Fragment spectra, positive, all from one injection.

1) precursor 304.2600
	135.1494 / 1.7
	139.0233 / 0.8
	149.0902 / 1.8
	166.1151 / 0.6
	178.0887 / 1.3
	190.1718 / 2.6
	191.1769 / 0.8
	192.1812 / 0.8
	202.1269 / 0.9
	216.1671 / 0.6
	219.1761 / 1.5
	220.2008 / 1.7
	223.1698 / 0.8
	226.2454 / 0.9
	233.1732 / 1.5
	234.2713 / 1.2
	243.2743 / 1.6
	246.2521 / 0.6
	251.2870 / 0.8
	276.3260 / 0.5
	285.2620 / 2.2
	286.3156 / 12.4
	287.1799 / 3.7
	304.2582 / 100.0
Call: Tentative composition C18H35NNaO+. This ion alone may not settle the call. RT 25.2 min.

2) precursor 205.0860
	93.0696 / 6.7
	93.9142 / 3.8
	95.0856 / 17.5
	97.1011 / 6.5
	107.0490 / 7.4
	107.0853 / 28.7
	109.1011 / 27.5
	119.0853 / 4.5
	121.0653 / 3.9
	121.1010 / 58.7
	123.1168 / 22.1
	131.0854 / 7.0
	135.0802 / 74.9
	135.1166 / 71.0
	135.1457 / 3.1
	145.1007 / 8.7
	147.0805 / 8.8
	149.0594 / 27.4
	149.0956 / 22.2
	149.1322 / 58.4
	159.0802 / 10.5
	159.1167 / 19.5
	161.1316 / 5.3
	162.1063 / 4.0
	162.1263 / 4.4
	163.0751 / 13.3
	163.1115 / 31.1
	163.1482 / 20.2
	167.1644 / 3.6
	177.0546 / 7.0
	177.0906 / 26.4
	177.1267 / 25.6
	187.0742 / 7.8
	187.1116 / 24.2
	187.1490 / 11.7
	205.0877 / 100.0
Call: Losses from the precursor: CO to 177.0906, C2H2O to 163.0751, CH2O2 to 159.0802. Fragment formulas: 135.0802 C9H11O+, 121.1010 C9H13+, 107.0853 C8H11+. The ion is C12H13O3+. RT 24.8 min.

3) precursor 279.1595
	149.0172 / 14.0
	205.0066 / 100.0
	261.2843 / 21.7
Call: The ion is C16H23O4+. A better scan would help confirm this. Some main peaks are unassigned, so the spectrum may be mixed. RT 24.6 min.

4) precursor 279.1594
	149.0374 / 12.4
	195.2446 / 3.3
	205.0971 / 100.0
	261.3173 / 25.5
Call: The ion is C16H23O4+. A better scan would help confirm this. Some main peaks are unassigned, so the spectrum may be mixed. RT 25.6 min.

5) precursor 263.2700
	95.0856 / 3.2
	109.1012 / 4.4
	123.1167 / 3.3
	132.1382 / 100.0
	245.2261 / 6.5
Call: Assigned ions: 132.1382 C7H18NO+, 109.1012 C8H13+. Tentative composition C14H35N2O2+. RT 24.7 min.

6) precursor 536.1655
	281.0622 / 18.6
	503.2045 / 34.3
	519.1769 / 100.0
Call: Reads as siloxane background ion. A better scan would help confirm this. RT 25.7 min.

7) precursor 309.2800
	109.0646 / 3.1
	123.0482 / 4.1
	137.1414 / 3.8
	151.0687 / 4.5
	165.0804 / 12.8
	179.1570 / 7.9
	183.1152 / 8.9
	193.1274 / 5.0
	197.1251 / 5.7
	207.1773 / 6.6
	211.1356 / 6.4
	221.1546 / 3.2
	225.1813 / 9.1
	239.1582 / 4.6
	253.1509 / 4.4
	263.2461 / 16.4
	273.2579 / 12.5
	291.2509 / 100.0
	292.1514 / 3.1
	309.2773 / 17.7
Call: Losses from the precursor: 2 H2O to 273.2579. The ion is C20H37O2+. A better scan would help confirm this. Some main peaks are unassigned, so the spectrum may be mixed. RT 25.8 min.

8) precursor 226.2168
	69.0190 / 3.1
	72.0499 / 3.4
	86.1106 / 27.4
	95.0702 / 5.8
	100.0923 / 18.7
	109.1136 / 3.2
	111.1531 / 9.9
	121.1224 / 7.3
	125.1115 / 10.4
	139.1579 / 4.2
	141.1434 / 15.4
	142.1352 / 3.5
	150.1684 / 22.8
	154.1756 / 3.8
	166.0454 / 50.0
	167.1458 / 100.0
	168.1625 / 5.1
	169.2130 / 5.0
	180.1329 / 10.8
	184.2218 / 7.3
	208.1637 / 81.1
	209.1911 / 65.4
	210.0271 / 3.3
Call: Losses from the precursor: NH3 to 209.1911. Tentative composition C14H28NO+. Some main peaks are unassigned, so the spectrum may be mixed. RT 25.9 min.

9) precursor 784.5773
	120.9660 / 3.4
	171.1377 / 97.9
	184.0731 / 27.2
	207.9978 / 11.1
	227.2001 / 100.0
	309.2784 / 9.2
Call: Assigned ions: 227.2001 C14H27O2+, 171.1377 C10H19O2+. [M+NH4]+ of C40H78O13; probably CCCCCCCCCCCC(=O)OCCOCCOCCOCCOCCOCCOCCOCCOCCOCCOC(=O)CCCCCCC or a near isomer. Likely class: Glycerolipids. RT 25.6 min.
Structure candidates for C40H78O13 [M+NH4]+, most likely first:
- CCCCCCCCCCCC(=O)OCCOCCOCCOCCOCCOCCOCCOCCOCCOCCOC(=O)CCCCCCC (71%)
- CCCCCCCCCCCC(=O)OCCOCCOCCOCCOCCOCCOCCOCCOCCOCCOC(=O)C(CC)CCCC (5%)
- not listed (24%)

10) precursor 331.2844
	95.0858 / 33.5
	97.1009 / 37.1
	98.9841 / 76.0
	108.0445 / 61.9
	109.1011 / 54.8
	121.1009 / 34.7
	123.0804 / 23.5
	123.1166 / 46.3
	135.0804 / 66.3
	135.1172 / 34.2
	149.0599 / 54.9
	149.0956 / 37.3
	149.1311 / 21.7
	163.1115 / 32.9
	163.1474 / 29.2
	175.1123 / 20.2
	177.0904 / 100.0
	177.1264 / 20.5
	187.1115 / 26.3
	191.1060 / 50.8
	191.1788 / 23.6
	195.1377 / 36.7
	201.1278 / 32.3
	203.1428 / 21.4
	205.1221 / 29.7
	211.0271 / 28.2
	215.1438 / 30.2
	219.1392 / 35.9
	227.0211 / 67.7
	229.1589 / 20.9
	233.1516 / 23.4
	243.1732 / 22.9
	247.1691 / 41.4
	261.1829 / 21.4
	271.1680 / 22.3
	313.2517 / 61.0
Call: Tentative composition C19H39O4+. A better scan would help confirm this. RT 24.9 min.

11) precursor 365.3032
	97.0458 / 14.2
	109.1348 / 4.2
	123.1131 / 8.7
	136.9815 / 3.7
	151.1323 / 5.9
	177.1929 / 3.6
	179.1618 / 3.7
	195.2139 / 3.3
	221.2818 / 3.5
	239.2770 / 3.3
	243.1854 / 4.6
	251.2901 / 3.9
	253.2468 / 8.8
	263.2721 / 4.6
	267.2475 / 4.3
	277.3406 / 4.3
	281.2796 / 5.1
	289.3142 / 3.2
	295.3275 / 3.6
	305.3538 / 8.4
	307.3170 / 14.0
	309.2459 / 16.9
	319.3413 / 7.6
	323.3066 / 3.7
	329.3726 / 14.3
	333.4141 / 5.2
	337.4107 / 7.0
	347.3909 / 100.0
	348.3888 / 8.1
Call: Tentative composition C23H41O3+. A better scan would help confirm this. RT 25.2 min.

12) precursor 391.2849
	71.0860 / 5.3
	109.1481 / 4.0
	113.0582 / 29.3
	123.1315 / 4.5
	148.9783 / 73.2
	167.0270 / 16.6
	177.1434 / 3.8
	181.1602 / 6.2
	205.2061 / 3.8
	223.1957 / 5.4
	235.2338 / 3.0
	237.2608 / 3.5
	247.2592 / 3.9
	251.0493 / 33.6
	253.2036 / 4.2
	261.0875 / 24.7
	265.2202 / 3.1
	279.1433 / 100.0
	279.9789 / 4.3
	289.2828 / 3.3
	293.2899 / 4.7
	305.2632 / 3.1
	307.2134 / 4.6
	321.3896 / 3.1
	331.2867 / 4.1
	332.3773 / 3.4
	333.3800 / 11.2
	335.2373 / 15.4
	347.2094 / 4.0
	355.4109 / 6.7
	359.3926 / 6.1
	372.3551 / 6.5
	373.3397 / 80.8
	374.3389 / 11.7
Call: The ion is C24H39O4+. A better scan would help confirm this. Some main peaks are unassigned, so the spectrum may be mixed. RT 25.9 min.

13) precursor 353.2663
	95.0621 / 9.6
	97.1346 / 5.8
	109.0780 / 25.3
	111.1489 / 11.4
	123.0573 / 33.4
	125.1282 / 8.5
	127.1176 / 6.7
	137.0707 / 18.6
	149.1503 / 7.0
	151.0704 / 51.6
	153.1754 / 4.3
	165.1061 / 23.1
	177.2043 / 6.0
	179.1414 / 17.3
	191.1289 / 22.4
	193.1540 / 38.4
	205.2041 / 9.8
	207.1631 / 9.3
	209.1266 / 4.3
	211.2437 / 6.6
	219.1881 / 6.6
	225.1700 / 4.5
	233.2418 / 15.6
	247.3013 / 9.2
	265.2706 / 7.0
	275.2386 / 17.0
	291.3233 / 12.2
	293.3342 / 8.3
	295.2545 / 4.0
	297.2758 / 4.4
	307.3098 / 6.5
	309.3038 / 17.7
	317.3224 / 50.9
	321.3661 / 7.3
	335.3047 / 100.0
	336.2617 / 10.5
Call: Tentative composition C19H38NaO4+. This ion alone may not settle the call. RT 24.8 min.

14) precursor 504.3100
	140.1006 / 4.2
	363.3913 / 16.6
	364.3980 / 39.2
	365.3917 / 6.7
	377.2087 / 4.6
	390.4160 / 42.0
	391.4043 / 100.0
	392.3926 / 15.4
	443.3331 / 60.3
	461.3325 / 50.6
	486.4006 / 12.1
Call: Tentative composition C23H48NNaO7P+. A better scan would help confirm this. RT 24.6 min.

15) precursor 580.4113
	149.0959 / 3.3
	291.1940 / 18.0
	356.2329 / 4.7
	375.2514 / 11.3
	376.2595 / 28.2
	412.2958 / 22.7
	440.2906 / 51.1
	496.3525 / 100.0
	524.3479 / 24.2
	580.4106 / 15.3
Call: Losses from the precursor: C4H8 to 524.3479. Fragment formulas: 496.3525 C30H46N3O3+, 440.2906 C26H38N3O3+, 376.2595 C21H34N3O3+. Tentative composition C35H54N3O4+. RT 25.5 min.

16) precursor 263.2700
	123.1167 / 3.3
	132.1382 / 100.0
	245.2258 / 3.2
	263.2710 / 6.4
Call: Tentative composition C14H35N2O2+. RT 26.0 min.

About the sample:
Species: Homo sapiens
Acquired on: LTQ Orbitrap Velos
Study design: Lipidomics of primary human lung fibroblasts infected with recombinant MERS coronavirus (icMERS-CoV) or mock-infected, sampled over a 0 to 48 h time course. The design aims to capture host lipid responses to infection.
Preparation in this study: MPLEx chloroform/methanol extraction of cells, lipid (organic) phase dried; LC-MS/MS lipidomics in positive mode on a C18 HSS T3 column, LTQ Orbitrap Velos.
Treatment: icMERS-CoV infection
Time: 12 h
Material: primary lung fibroblasts
Method: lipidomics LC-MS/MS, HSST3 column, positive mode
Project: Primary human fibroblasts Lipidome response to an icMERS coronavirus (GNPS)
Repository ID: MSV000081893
